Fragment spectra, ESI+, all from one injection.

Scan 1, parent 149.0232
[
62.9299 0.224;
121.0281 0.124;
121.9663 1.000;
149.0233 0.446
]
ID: Composition C8H5O3+; not identified further. This scan alone may not settle the call. Some main peaks are unassigned, so the spectrum may be mixed. RT = 93 s

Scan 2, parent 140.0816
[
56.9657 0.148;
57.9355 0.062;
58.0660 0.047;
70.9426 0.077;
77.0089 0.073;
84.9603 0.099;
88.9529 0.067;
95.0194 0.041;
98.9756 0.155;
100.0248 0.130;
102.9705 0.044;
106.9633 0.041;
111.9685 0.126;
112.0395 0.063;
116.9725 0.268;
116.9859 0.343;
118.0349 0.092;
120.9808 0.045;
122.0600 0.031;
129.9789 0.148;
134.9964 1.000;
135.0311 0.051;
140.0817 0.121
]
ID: Ion formula probably C6H10N3O+. Some main peaks are unassigned, so the spectrum may be mixed. RT = 94 s

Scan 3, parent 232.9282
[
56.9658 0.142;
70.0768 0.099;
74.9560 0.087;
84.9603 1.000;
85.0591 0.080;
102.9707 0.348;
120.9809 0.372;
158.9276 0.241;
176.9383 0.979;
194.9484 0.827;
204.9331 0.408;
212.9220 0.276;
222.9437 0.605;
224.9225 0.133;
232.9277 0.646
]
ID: Likely inorganic or metal-containing ion. RT = 94 s

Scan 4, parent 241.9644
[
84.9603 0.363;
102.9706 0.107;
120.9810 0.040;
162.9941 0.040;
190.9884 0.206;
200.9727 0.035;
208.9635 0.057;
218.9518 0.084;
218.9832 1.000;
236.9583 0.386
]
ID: Likely inorganic or metal-containing ion. RT = 95 s

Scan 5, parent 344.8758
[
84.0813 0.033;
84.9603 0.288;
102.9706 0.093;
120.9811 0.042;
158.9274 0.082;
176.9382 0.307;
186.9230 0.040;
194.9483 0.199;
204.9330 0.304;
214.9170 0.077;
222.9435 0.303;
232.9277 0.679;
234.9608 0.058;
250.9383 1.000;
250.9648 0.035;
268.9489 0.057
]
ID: Likely inorganic or metal-containing ion. RT = 95 s

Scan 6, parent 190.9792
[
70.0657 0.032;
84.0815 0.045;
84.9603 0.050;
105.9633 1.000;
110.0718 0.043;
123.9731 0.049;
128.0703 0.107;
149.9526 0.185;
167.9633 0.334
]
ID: Likely inorganic or metal-containing ion. RT = 95 s

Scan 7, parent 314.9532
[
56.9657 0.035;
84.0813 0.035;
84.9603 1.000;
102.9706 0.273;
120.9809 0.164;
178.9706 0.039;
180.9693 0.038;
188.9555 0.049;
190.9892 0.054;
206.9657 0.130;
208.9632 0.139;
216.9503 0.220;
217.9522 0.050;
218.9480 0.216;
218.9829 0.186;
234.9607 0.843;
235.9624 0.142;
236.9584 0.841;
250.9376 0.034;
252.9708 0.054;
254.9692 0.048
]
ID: Likely inorganic or metal-containing ion. RT = 95 s

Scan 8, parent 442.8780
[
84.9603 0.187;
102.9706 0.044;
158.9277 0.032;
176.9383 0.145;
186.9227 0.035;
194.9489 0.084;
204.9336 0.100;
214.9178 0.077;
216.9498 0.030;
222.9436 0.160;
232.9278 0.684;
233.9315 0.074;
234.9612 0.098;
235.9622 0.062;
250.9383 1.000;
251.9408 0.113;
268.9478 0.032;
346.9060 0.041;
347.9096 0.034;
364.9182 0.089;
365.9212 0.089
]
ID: Likely inorganic or metal-containing ion. RT = 96 s

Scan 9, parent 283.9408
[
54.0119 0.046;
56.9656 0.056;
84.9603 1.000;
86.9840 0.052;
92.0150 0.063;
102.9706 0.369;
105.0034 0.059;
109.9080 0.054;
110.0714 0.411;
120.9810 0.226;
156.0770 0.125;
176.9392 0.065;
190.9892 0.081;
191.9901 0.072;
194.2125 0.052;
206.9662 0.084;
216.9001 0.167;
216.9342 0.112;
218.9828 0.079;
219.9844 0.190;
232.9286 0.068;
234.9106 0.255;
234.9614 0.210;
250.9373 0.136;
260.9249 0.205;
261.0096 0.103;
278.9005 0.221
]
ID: Likely inorganic or metal-containing ion. RT = 96 s

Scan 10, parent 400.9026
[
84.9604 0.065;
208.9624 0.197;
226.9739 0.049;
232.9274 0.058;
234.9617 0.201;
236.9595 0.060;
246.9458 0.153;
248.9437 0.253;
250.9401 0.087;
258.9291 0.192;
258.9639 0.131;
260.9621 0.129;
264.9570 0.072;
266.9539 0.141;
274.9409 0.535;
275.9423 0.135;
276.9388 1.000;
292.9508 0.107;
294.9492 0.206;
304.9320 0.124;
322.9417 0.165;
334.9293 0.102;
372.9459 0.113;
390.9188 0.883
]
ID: Likely inorganic or metal-containing ion. RT = 96 s

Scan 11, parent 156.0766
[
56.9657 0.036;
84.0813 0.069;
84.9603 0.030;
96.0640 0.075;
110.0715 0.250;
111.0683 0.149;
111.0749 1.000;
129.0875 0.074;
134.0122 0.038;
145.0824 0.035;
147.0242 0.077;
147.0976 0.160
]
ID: C6H10N3O2+; most likely C6H9N3O2 as [M+H]+. No structure assigned. Some main peaks are unassigned, so the spectrum may be mixed. RT = 97 s

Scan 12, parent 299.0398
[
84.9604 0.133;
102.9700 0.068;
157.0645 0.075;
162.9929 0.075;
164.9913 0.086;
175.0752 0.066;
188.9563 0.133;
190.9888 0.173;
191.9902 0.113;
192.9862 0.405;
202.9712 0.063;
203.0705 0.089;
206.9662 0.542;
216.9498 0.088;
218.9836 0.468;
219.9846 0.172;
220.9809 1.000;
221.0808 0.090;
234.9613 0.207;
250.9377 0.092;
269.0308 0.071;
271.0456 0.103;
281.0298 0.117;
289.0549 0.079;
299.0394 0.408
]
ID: Likely inorganic or metal-containing ion. RT = 98 s

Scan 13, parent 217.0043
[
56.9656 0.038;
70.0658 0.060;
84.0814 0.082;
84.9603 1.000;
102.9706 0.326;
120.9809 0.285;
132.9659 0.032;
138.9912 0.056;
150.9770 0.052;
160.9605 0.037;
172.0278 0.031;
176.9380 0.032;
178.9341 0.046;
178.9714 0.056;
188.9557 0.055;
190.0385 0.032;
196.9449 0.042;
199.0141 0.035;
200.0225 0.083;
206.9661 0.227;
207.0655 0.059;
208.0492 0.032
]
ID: Likely inorganic or metal-containing ion. RT = 98 s

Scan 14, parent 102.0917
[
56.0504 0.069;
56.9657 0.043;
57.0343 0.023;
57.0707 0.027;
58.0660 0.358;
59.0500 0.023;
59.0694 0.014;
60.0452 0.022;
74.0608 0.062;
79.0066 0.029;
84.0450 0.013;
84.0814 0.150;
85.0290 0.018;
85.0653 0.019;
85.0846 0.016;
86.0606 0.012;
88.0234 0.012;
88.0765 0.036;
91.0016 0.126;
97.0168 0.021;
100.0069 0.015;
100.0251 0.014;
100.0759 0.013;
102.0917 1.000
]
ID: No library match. Formula: undetermined. Losses from the precursor: H2O to 84.0814, C2H4 to 74.0608, C2H6O to 56.0504. Low-mass fragments fit 88.0765 C4H10NO+, 85.0653 C5H9O+, 84.0814 C5H10N+. Possible markers: 84.0814 (lysine or pipecolate immonium). RT = 99 s

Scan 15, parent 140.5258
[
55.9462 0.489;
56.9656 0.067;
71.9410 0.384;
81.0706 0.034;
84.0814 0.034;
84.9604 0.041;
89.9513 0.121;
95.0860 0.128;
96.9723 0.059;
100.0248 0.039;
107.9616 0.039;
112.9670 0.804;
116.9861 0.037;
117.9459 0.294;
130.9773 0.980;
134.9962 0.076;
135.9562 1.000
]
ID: Likely inorganic or metal-containing ion. RT = 99 s

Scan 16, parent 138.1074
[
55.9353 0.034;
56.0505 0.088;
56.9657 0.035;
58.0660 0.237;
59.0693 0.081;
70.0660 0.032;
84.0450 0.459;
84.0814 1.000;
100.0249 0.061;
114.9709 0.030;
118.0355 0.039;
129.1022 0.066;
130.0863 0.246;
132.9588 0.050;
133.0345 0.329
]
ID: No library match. Formula: undetermined. RT = 99 s

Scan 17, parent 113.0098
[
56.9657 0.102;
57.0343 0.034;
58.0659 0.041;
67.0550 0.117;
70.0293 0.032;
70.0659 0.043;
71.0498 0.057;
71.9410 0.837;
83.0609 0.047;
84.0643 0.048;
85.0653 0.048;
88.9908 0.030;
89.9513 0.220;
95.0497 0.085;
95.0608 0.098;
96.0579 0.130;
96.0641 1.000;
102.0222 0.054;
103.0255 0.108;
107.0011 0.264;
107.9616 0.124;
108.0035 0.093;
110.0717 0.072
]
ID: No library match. Formula: undetermined. RT = 99 s

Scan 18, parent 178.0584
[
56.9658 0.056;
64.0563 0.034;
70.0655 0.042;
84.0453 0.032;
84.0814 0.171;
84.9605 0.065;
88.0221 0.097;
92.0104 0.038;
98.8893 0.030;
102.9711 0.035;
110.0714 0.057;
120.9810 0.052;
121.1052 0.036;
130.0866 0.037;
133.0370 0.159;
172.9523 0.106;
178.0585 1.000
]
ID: Composition C6H9N3NaO2+; not identified further. This scan alone may not settle the call. RT = 99 s

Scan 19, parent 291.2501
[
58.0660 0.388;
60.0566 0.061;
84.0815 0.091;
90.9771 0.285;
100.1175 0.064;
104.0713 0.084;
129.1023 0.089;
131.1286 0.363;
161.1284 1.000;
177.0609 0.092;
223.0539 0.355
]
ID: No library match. Formula: undetermined. Low-mass fragments fit 84.0815 C5H10N+. RT = 100 s

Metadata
Instrument: Q Exactive
Material: sewage sludge
Method: iterative inclusion list acquisition
Study: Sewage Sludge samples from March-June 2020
